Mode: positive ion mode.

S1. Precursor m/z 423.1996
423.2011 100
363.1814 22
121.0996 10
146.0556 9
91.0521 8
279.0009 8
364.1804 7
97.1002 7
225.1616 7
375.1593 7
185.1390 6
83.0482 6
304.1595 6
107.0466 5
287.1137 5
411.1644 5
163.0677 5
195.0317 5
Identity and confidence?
Unknown. Eluted at 4.1 min.

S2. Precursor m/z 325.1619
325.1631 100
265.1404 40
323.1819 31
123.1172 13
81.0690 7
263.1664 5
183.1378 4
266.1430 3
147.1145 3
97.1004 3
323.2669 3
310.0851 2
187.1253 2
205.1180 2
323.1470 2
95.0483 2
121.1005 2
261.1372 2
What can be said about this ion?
Losses from the precursor: C2H4O2 to 265.1404. Fragments with one fitting formula: 97.1004 C7H13+. Eluted at 3.8 min.

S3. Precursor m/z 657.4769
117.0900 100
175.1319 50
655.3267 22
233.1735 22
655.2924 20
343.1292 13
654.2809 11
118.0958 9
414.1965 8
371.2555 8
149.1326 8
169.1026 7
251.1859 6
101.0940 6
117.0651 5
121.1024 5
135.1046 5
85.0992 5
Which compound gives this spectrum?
[M+H]+ of C33H68O12, probably PPG (11), CC(O)COC(C)COC(C)COC(C)COC(C)COC(C)COC(C)COC(C)COC(C)COC(C)COC(C)CO. Class: Organooxygen compounds. This scan alone may not settle the call. Estimated probability 0.78. Eluted at 4.2 min.
Annotated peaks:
m/z 117.0900 C6H13O2+
m/z 149.1326 C11H17+
m/z 175.1319 C9H19O3+
m/z 233.1735 C12H25O4+
Ranked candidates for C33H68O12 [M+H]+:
PPG (11), CC(O)COC(C)COC(C)COC(C)COC(C)COC(C)COC(C)COC(C)COC(C)COC(C)COC(C)CO, p=0.78
not listed, p=0.22

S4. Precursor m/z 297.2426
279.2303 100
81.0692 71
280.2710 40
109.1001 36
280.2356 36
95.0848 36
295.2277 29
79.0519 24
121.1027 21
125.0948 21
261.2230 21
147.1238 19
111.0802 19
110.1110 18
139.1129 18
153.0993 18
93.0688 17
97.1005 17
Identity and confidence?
Composition C18H33O3+; not identified further. Eluted at 4.2 min.

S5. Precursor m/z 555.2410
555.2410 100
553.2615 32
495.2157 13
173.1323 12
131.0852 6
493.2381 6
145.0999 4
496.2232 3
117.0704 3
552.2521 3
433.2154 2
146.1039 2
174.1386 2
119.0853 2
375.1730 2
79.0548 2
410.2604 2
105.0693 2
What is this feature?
Fragments with one fitting formula: 173.1323 C13H17+, 131.0852 C10H11+, 119.0853 C9H11+. Eluted at 4.0 min.

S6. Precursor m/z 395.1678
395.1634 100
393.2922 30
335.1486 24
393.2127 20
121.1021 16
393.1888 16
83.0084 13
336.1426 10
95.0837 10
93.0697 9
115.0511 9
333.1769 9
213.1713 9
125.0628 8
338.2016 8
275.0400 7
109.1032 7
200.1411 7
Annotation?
Fragments with one fitting formula: 93.0697 C7H9+. Eluted at 3.9 min.

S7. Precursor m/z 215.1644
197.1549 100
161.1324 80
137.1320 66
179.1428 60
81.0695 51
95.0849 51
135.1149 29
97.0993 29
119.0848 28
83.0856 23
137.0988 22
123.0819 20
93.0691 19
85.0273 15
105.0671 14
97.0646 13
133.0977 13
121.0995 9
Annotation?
C12H23O3+; most likely C12H22O3 as [M+H]+. No structure assigned. Estimated probability 0.98. Eluted at 4.1 min.
Annotated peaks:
m/z 81.0695 C6H9+
m/z 83.0856 C6H11+
m/z 85.0273 C4H5O2+
m/z 93.0691 C7H9+
m/z 95.0849 C7H11+
m/z 97.0646 C6H9O+
m/z 119.0848 C9H11+ (C3H12O3 lost)
m/z 137.1320 C10H17+ (C2H6O3 lost)
m/z 161.1324 C12H17+ (3 H2O lost)
m/z 179.1428 C12H19O+ (2 H2O lost)

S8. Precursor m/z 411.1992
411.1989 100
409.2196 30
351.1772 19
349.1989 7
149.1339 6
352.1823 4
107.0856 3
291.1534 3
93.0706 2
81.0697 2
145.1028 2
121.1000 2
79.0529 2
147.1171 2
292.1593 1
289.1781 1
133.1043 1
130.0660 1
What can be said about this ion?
Composition C19H32NaO8+; not identified further. This scan alone may not settle the call. Eluted at 4.0 min.

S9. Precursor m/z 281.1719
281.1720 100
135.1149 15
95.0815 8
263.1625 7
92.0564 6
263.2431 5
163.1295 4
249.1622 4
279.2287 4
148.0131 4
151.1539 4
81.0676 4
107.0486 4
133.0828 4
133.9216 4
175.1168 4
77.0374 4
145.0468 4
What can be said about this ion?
Ion formula probably C14H26NaO4+. Another ion of the same compound would help confirm this. Eluted at 3.8 min.

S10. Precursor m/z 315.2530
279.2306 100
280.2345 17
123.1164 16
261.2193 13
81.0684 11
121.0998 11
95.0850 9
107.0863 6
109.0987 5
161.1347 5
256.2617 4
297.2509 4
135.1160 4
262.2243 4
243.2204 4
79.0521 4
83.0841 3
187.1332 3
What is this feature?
Composition C18H35O4+; not identified further. This scan alone may not settle the call. Estimated probability 0.93. Eluted at 3.9 min.
Annotated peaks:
m/z 95.0850 C7H11+
m/z 121.0998 C9H13+
m/z 123.1164 C9H15+
m/z 135.1160 C10H15+
m/z 279.2306 C18H31O2+ (2 H2O lost)
Ranked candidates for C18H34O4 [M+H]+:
Dibutyl sebacate, CCCCOC(=O)CCCCCCCCC(=O)OCCCC, p=0.06
not listed, p=0.94

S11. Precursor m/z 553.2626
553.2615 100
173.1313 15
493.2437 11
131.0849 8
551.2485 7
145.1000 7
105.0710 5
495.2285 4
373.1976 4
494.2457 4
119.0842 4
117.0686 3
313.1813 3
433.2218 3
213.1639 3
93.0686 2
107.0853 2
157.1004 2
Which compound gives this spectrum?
Composition C26H42NaO11+; not identified further. Eluted at 4.0 min.

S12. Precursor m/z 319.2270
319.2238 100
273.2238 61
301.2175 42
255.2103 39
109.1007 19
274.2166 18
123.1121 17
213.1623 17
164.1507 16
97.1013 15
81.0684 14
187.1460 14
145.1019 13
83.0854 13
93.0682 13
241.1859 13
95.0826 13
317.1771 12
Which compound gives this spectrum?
Losses from the precursor: CH2O2 + H2O to 255.2103. Fragments with one fitting formula: 109.1007 C8H13+, 97.1013 C7H13+, 83.0854 C6H11+. Eluted at 4.2 min.

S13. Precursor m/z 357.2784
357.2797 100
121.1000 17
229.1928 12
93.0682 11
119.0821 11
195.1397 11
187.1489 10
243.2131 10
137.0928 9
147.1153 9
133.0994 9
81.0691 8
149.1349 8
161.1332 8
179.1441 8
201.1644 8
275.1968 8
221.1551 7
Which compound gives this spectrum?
Ion formula probably C24H37O2+. Eluted at 3.9 min.

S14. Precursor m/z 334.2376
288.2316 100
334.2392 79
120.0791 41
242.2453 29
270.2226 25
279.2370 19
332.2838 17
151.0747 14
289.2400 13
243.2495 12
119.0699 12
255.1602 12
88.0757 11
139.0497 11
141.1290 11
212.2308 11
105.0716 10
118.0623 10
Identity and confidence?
Losses from the precursor: CH2O2 to 288.2316. Fragments with one fitting formula: 119.0699 C5H11O3+, 88.0757 C4H10NO+. Eluted at 3.8 min.

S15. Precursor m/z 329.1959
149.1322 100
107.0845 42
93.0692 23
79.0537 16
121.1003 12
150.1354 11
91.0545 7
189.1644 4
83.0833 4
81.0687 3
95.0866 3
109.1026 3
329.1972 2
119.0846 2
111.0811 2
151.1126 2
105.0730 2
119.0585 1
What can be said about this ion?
C17H29O6+; most likely C17H28O6 as [M+H]+. No structure assigned. Class: Carboxylic acids and derivatives. Estimated probability 0.89. Eluted at 4.1 min.
Annotated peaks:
m/z 79.0537 C6H7+
m/z 91.0545 C7H7+
m/z 93.0692 C7H9+
m/z 107.0845 C8H11+
m/z 121.1003 C9H13+
m/z 149.1322 C11H17+
m/z 329.1972 precursor

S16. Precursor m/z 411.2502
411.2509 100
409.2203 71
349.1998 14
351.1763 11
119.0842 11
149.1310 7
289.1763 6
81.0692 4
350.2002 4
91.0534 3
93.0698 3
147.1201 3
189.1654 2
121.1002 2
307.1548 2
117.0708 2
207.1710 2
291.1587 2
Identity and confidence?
Ion formula probably C24H36NaO4+. This scan alone may not settle the call. Eluted at 4.0 min.

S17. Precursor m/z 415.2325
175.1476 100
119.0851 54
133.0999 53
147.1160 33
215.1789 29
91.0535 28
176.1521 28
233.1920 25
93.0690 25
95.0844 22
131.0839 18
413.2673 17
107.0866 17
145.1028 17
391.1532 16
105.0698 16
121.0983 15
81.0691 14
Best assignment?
C21H35O8+; most likely C21H34O8 as [M+H]+. No structure assigned. Estimated probability 0.84. Eluted at 4.2 min.
Annotated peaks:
m/z 81.0691 C6H9+
m/z 91.0535 C7H7+
m/z 93.0690 C7H9+
m/z 95.0844 C7H11+
m/z 105.0698 C8H9+
m/z 119.0851 C9H11+
m/z 133.0999 C10H13+
m/z 147.1160 C11H15+
m/z 175.1476 C13H19+
m/z 215.1789 C16H23+

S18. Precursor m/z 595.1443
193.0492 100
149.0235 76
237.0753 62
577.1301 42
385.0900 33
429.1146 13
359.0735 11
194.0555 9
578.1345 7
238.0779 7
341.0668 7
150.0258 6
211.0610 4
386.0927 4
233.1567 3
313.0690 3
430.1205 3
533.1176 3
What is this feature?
[M+H]+ of C30H26O13; best candidate, uncertain: O=C(O)c1ccc(C(=O)OCCOC(=O)c2ccc(C(=O)OCCOC(=O)c3ccc(C(=O)OCCO)cc3)cc2)cc1. Estimated probability 0.60. Eluted at 4.0 min.
Annotated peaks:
m/z 149.0235 C8H5O3+
m/z 193.0492 C10H9O4+
m/z 237.0753 C12H13O5+
m/z 385.0900 C20H17O8+
Ranked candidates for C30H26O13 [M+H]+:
O=C(O)c1ccc(C(=O)OCCOC(=O)c2ccc(C(=O)OCCOC(=O)c3ccc(C(=O)OCCO)cc3)cc2)cc1, p=0.60
not listed, p=0.40

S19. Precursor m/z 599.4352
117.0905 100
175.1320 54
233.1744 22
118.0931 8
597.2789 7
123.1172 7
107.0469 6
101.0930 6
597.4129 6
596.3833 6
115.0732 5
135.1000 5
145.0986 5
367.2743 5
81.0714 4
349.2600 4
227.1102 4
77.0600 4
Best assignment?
[M+H]+ of C30H62O11; best candidate, uncertain: PPG (10), CC(O)COC(C)COC(C)COC(C)COC(C)COC(C)COC(C)COC(C)COC(C)COC(C)CO. Class: Organooxygen compounds. This scan alone may not settle the call. Estimated probability 0.55. Eluted at 3.9 min.
Annotated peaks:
m/z 117.0905 C6H13O2+
m/z 123.1172 C9H15+
m/z 175.1320 C9H19O3+
m/z 233.1744 C12H25O4+
Ranked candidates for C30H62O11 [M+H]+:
PPG (10), CC(O)COC(C)COC(C)COC(C)COC(C)COC(C)COC(C)COC(C)COC(C)COC(C)CO, p=0.55
CC(O)COC(C)COC(C)COC(C)COC(C)COCC(C)OCC(C)OCC(C)OCC(C)OCC(C)O, p=0.14
not listed, p=0.31

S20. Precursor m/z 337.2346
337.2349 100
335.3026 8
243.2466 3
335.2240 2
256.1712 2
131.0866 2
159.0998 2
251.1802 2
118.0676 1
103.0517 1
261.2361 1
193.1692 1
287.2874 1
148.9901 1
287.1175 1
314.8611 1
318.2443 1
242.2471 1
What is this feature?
Composition C18H34NaO4+; not identified further. Another ion of the same compound would help confirm this. Eluted at 3.8 min.

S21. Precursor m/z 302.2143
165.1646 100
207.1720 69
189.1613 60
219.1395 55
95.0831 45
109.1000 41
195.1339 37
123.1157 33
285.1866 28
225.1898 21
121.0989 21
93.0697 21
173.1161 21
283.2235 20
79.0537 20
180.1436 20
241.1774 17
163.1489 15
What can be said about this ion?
Composition C16H32NO2S+; not identified further. This scan alone may not settle the call. Eluted at 3.9 min.

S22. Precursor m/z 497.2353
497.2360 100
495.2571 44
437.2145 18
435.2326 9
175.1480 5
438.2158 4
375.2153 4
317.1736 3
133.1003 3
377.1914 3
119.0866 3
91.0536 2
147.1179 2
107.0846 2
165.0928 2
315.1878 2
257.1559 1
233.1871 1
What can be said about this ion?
Ion formula probably C23H38NaO10+. Eluted at 4.2 min.

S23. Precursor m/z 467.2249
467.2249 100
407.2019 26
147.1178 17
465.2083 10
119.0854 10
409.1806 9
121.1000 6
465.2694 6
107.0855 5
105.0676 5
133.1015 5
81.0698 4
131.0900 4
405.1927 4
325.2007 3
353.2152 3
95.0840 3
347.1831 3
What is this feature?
Ion formula probably C22H36NaO9+. Estimated probability 0.54. Eluted at 3.8 min.
Annotated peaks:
m/z 81.0698 C6H9+
m/z 107.0855 C8H11+
m/z 119.0854 C9H11+
m/z 121.1000 C9H13+
m/z 133.1015 C10H13+
m/z 325.2007 C18H29O5+
m/z 347.1831 C20H27O5+
m/z 353.2152 C16H33O8+
m/z 407.2019 C20H32NaO7+ (C2H4O2 lost)
m/z 409.1806 C19H30NaO8+ (C3H6O lost)
m/z 467.2249 precursor

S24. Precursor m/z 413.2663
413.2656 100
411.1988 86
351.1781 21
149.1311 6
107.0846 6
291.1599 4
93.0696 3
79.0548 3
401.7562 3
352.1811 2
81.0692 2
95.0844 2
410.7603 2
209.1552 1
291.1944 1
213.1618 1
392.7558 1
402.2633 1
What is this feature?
Ion formula probably C24H38NaO4+. This scan alone may not settle the call. Eluted at 4.0 min.

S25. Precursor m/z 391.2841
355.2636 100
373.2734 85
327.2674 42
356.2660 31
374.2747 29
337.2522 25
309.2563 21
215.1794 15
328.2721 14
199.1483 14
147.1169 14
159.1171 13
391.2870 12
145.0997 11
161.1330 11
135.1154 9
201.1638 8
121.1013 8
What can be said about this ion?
[M+H]+ of C24H38O4; best candidate, uncertain: 12-Ketolithocholic acid, CC(CCC(=O)O)C1CCC2C3CCC4CC(O)CCC4(C)C3CC(=O)C12C. Class: Steroids and steroid derivatives. Estimated probability 0.58. Eluted at 3.8 min.
Annotated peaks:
m/z 121.1013 C9H13+
m/z 147.1169 C11H15+
m/z 159.1171 C12H15+
m/z 199.1483 C15H19+
m/z 201.1638 C15H21+
m/z 215.1794 C16H23+
m/z 309.2563 C23H33+ (CH6O4 lost)
m/z 327.2674 C23H35O+ (CH2O2 + H2O lost)
m/z 337.2522 C24H33O+ (3 H2O lost)
m/z 373.2734 C24H37O3+ (H2O lost)
m/z 391.2870 precursor
Ranked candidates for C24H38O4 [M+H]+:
12-Ketolithocholic acid, CC(CCC(=O)O)C1CCC2C3CCC4CC(O)CCC4(C)C3CC(=O)C12C, p=0.58
CC(CCC(=O)O)C1CCC2C3CCC4CCCCC4(C)C3C(=O)C(O)C12C, p=0.07
3beta-Hydroxy-11-oxo-5beta-cholan-24-oic Acid, CC(CCC(=O)O)C1CCC2C3CCC4CC(O)CCC4(C)C3C(=O)CC12C, p=0.04
3a,7k-chenodeoxy-cholic-acid, CC(CCC(=O)O)C1CCC2C3C(=O)CC4CC(O)CCC4(C)C3CCC12C, p=0.04
7beta-Hydroxy-12-oxo-5beta-cholan-24-oic Acid, CC(CCC(=O)O)C1CCC2C3C(O)CC4CCCCC4(C)C3CC(=O)C12C, p=0.04
not listed, p=0.23

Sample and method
Species: Homo sapiens
Instrument: maXis
Preparation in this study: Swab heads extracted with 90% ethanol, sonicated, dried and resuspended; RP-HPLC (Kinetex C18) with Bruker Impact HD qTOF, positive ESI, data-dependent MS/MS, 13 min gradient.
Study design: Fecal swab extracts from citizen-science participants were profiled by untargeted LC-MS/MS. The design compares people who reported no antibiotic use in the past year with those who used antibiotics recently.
Extract: 90% ethanol
Method: RP C18 LC-MS/MS positive, maXis qTOF
Material: feces (swab extract)
Project: AMG 500 antibiotics 09222016
